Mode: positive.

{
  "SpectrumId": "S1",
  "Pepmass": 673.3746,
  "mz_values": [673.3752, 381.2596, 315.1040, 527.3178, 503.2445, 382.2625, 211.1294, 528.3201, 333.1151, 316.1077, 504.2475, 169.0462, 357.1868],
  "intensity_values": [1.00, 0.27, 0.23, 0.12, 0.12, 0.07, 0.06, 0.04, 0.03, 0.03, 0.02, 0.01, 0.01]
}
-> Tentatively Rha-Rha-C10-C10, CCCCCCCC(CC(=O)O)OC(=O)CC(CCCCCCC)OC1OC(C)C(O)C(O)C1OC1OC(C)C(O)C(O)C1O or a related isomer (C32H58O13, [M+Na]+). Likely class: Fatty Acyls. Eluted at 6.7 min.
Ranked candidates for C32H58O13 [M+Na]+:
  Rha-Rha-C10-C10, CCCCCCCC(CC(=O)O)OC(=O)CC(CCCCCCC)OC1OC(C)C(O)C(O)C1OC1OC(C)C(O)C(O)C1O (67%)
  CCCCCCCC(CC(=O)O)OC(=O)CC(CCCCCCC)OC1OC(C)C(O)C(OC2OC(C)C(O)C(O)C2O)C1O (6%)
  CCCCCCCC(CC(=O)O)OC(=O)CC(CCCCCCC)OC1(OC2OC(C)C(O)C(O)C2O)COC(C)C(O)C1O (5%)
  CCCCCC(C)C(CC(=O)O)OC(=O)CC(OC1OC(C)C(O)C(O)C1OC1OC(C)C(O)C(O)C1O)C(C)CCCCC (4%)
  none of these (18%)

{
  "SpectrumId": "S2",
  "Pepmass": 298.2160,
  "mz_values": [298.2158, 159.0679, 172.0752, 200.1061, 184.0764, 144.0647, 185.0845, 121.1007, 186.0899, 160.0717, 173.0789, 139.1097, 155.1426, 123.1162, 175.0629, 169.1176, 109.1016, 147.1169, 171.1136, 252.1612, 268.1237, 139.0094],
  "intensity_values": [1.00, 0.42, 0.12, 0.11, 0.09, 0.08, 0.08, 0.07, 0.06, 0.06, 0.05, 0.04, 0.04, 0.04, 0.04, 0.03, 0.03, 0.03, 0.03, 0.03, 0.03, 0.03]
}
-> Fragments: 200.1061 C13H14NO+, 186.0899 C12H12NO+, 172.0752 C11H10NO+, 155.1426 C10H19O+, 123.1162 C9H15+, 121.1007 C9H13+. C20H28NO+; most likely C20H27NO as [M+H]+. No structure assigned. Eluted at 6.9 min.

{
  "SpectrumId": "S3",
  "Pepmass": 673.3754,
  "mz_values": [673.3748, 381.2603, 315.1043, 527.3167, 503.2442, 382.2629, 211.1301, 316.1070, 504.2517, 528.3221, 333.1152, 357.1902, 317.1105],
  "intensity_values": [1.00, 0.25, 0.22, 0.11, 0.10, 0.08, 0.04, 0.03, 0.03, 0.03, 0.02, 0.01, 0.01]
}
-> Fragments: 357.1902 C18H29O7+, 211.1301 C10H20NaO3+. Tentatively Rha-Rha-C10-C10, CCCCCCCC(CC(=O)O)OC(=O)CC(CCCCCCC)OC1OC(C)C(O)C(O)C1OC1OC(C)C(O)C(O)C1O or a related isomer (C32H58O13, [M+Na]+). Likely class: Fatty Acyls. Eluted at 6.7 min.
Ranked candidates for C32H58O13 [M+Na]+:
  Rha-Rha-C10-C10, CCCCCCCC(CC(=O)O)OC(=O)CC(CCCCCCC)OC1OC(C)C(O)C(O)C1OC1OC(C)C(O)C(O)C1O (67%)
  CCCCCCCC(CC(=O)O)OC(=O)CC(CCCCCCC)OC1OC(C)C(O)C(OC2OC(C)C(O)C(O)C2O)C1O (6%)
  CCCCCCCC(CC(=O)O)OC(=O)CC(CCCCCCC)OC1(OC2OC(C)C(O)C(O)C2O)COC(C)C(O)C1O (5%)
  CCCCCC(C)C(CC(=O)O)OC(=O)CC(OC1OC(C)C(O)C(O)C1OC1OC(C)C(O)C(O)C1O)C(C)CCCCC (4%)
  none of these (18%)

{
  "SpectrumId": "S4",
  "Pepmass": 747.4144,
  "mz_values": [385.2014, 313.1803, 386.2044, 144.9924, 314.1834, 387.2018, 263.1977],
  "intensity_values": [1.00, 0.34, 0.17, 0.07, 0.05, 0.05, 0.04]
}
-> Peaks explained: 387.2018 C16H35O8S+, 144.9924 C3H6NaO3S+. Best ion formula, uncertain: C36H68NaO10S2+. Eluted at 7.1 min.

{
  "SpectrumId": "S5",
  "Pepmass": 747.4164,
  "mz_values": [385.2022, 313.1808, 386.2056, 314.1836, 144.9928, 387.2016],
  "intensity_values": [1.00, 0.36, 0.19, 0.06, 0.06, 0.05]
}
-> Peaks explained: 385.2022 C20H33O5S+, 313.1808 C17H29O3S+. Best ion formula, uncertain: C36H68NaO10S2+. Eluted at 7.0 min.

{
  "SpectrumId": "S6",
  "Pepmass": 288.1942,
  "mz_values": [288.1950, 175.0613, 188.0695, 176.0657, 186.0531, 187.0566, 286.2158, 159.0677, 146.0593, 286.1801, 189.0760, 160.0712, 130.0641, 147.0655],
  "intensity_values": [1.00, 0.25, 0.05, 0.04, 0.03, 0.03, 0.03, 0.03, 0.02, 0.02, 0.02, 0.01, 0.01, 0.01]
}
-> Composition C18H26NO2+; not identified further. This scan alone may not settle the call. Eluted at 6.8 min.

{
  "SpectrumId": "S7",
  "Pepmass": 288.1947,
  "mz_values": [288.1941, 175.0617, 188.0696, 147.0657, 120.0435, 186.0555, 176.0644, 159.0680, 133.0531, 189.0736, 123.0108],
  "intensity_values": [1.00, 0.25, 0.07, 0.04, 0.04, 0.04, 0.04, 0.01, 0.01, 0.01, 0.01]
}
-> Composition C18H26NO2+; not identified further. Likely class: Quinolines and derivatives. This scan alone may not settle the call. Eluted at 7.1 min.

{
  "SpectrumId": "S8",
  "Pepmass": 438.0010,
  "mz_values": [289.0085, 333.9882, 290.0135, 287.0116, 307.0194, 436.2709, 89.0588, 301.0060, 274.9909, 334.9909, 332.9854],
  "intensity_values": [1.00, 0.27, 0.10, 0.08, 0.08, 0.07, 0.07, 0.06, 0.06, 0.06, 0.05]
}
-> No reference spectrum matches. Formula: undetermined. Fragments with one fitting formula: 89.0588 C4H9O2+. Eluted at 6.9 min.

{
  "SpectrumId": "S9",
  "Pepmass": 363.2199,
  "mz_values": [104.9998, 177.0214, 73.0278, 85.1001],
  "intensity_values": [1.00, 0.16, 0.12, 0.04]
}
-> Best ion formula, uncertain: C18H35O5S+. Another ion of the same compound would help confirm this. Eluted at 7.0 min.

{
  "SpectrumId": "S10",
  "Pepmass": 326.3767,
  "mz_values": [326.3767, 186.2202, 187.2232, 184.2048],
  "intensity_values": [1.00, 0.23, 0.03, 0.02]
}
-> Fragment formulas: 186.2202 C12H28N+, 184.2048 C12H26N+. Likely Didecyl-dimethylammonium, CCCCCCCCCC[N+](C)(C)CCCCCCCCCC or a close isomer (C22H48N, [M]+). Eluted at 6.8 min.
Ranked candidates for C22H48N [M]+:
  Didecyl-dimethylammonium, CCCCCCCCCC[N+](C)(C)CCCCCCCCCC (81%)
  none of these (19%)

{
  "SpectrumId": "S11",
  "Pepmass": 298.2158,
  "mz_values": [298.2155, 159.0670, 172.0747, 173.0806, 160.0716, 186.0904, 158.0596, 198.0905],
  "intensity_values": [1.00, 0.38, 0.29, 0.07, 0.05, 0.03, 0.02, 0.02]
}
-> Tentatively CCCCCCCCC=CCc1cc(=O)c2ccccc2[nH]1 or a related isomer (C20H27NO, [M+H]+). Likely class: Quinolines and derivatives. Eluted at 6.7 min.
Ranked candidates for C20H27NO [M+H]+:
  CCCCCCCCC=CCc1cc(=O)c2ccccc2[nH]1 (53%)
  2-[(E)-dec-1-enyl]-1-methylquinolin-4-one, CCCCCCCCC=Cc1cc(=O)c2ccccc2n1C (6%)
  2-octyl-1-prop-1-enylquinolin-4-one, CC=Cn1c(CCCCCCCC)cc(=O)c2ccccc21 (4%)
  none of these (37%)

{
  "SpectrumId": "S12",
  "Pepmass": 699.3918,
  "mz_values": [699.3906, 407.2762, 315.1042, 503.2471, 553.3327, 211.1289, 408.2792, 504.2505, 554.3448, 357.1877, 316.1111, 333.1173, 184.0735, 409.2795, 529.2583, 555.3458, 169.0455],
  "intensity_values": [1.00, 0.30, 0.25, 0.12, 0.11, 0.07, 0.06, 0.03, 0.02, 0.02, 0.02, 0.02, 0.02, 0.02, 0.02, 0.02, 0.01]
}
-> C34H60NaO13+; most likely C34H60O13 as [M+Na]+. No structure assigned. Eluted at 7.2 min.
Ranked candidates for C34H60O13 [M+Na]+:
  CCCCCCCC=CC(CC(=O)O)OC(=O)CC(CCCCCCC)OC1OC(C)C(O)C(O)C1OC1OC(C)C(O)C(O)C1O (in silico) (12%)
  none of these (88%)

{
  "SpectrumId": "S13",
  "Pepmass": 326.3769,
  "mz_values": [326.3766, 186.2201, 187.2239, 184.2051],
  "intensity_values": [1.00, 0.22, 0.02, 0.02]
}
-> Peaks explained: 186.2201 C12H28N+, 184.2051 C12H26N+. Likely Didecyl-dimethylammonium, CCCCCCCCCC[N+](C)(C)CCCCCCCCCC or a close isomer (C22H48N, [M]+). Likely class: Organonitrogen compounds. Eluted at 7.1 min.
Ranked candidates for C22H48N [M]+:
  Didecyl-dimethylammonium, CCCCCCCCCC[N+](C)(C)CCCCCCCCCC (81%)
  none of these (19%)

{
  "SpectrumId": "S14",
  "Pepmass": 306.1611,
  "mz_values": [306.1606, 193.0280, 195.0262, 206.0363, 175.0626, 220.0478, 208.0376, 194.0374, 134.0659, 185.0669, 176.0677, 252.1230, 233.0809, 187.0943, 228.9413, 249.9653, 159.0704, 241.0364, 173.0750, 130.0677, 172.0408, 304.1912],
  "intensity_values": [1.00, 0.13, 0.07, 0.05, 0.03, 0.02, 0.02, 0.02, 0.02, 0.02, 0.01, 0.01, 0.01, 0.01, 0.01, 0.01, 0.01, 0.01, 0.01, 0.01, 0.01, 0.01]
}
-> C18H25ClNO+; most likely C18H24ClNO as [M+H]+. No structure assigned. Eluted at 6.9 min.

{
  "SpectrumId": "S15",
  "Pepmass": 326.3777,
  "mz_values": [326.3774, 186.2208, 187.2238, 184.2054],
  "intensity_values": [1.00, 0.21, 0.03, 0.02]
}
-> Likely Didecyl-dimethylammonium, CCCCCCCCCC[N+](C)(C)CCCCCCCCCC or a close isomer (C22H48N, [M]+). Likely class: Organonitrogen compounds. Eluted at 7.1 min.
Ranked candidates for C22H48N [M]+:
  Didecyl-dimethylammonium, CCCCCCCCCC[N+](C)(C)CCCCCCCCCC (81%)
  none of these (19%)

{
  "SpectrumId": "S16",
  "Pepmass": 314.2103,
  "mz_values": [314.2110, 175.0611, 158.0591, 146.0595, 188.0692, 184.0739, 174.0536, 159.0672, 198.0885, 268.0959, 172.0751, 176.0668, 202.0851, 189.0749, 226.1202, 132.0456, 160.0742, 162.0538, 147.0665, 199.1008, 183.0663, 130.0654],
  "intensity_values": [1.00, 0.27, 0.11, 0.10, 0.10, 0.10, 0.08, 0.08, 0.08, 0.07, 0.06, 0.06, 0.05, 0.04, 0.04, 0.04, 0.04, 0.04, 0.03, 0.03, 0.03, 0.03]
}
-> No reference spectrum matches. Ranked ion formulas (unconfirmed): C20H28NO2+, score 0.83. The first would be C20H27NO2 as [M+H]+. Eluted at 6.9 min.

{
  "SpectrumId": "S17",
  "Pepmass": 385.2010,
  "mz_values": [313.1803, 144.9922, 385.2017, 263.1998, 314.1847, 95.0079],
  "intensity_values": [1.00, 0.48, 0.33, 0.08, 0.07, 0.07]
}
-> Best ion formula, uncertain: C18H34NaO5S+. Eluted at 7.0 min.
Ranked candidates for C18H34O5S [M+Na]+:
  CCCCCCCCCCCCOC(=O)CCS(=O)CCC(=O)O (in silico) (13%)
  none of these (87%)

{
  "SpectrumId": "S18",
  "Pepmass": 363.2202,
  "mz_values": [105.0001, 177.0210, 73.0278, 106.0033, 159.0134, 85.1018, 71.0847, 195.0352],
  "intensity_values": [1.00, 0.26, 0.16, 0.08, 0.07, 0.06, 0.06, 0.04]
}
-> Best ion formula, uncertain: C18H35O5S+. Another ion of the same compound would help confirm this. Eluted at 7.0 min.

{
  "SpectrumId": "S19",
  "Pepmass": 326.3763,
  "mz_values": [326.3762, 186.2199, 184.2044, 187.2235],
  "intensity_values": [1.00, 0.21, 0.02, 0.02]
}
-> Likely Didecyl-dimethylammonium, CCCCCCCCCC[N+](C)(C)CCCCCCCCCC or a close isomer (C22H48N, [M]+). Likely class: Organonitrogen compounds. Eluted at 6.8 min.
Ranked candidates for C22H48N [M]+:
  Didecyl-dimethylammonium, CCCCCCCCCC[N+](C)(C)CCCCCCCCCC (81%)
  none of these (19%)

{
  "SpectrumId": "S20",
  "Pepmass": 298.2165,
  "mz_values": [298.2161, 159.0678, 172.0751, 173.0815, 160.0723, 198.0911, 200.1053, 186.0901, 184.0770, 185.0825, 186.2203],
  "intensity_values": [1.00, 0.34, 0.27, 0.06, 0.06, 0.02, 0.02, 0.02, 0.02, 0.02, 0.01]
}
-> C20H28NO+; most likely C20H27NO as [M+H]+. No structure assigned. Likely class: Quinolines and derivatives. This scan alone may not settle the call. Eluted at 6.6 min.
Ranked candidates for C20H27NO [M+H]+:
  2-undec-3-enyl-1H-quinolin-4-one, CCCCCCCC=CCCc1cc(=O)c2ccccc2[nH]1 (18%)
  3-ethyl-2-non-2-enyl-1H-quinolin-4-one, CCCCCCC=CCc1[nH]c2ccccc2c(=O)c1CC (12%)
  3-ethyl-2-non-1-enyl-1H-quinolin-4-one, CCCCCCCC=Cc1[nH]c2ccccc2c(=O)c1CC (7%)
  2-[(Z)-undec-4-enyl]-1H-quinolin-4-one, CCCCCCC=CCCCc1cc(=O)c2ccccc2[nH]1 (5%)
  none of these (58%)

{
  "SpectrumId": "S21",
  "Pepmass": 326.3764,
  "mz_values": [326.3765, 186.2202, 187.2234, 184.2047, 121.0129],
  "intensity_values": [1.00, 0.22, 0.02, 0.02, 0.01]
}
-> Likely Didecyl-dimethylammonium, CCCCCCCCCC[N+](C)(C)CCCCCCCCCC or a close isomer (C22H48N, [M]+). Likely class: Organonitrogen compounds. Eluted at 7.1 min.
Ranked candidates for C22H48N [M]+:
  Didecyl-dimethylammonium, CCCCCCCCCC[N+](C)(C)CCCCCCCCCC (81%)
  none of these (19%)

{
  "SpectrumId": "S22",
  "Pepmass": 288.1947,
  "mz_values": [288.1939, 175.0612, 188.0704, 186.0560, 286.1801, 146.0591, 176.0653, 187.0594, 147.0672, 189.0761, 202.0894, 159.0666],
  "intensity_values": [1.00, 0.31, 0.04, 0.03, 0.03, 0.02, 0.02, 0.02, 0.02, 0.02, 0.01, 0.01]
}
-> Composition C18H26NO2+; not identified further. This scan alone may not settle the call. Eluted at 7.2 min.

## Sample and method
Species: Pseudomonas aeruginosa
MS platform: impact
Sample: strain: PAO1; porcine gastric mucin: none; setting: static 24-well plate, 37 C; medium: SCFM1 artificial sputum medium; time: 72 h
Title: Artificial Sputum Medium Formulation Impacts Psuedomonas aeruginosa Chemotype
Tags: artificial sputum medium, ASM, Biofilm
Repository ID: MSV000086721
